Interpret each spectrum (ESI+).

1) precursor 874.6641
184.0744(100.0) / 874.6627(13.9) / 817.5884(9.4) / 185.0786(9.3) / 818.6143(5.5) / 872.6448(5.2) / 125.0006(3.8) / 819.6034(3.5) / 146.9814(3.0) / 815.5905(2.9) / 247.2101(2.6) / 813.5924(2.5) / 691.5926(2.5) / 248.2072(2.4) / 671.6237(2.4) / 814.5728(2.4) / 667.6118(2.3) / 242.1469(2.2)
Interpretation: Tentatively the lipid PC O-44:7 (C52H92NO7P, [M+H]+). A better scan would help confirm this. Confidence 0.69. RT = 527 s.
Annotated peaks: m/z 818.6143 C48H85NO7P+ (C4H8 lost)

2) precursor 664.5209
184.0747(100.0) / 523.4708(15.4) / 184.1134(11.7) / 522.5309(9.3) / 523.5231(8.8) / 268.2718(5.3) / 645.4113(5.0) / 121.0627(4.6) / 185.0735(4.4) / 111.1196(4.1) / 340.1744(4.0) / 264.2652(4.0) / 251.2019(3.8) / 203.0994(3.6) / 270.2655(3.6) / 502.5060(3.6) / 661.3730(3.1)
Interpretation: Likely the lipid LPC 28:0 (C36H74NO7P, [M+H]+). Confidence 0.77. RT = 530 s.
Annotated peaks: m/z 184.1134 C13H14N+

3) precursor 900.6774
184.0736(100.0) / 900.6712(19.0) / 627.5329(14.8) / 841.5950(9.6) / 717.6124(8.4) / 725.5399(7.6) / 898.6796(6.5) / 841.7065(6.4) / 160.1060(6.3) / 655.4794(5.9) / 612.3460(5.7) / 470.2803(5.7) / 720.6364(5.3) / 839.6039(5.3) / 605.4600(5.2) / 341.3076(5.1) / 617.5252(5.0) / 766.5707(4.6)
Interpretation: Best ion formula, uncertain: C54H95NO7P+. A better scan would help confirm this. Confidence 0.72. RT = 531 s.
Annotated peaks: m/z 655.4794 C37H68O7P+; m/z 341.3076 C21H41O3+

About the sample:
Source: Homo sapiens
Acquired on: maXis
Clinical group: cystic fibrosis
Method: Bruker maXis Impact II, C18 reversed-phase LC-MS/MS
Extract: ethyl acetate and methanol
Material: sputum
Title: Longitudinal CF Sputum Samples
Accession: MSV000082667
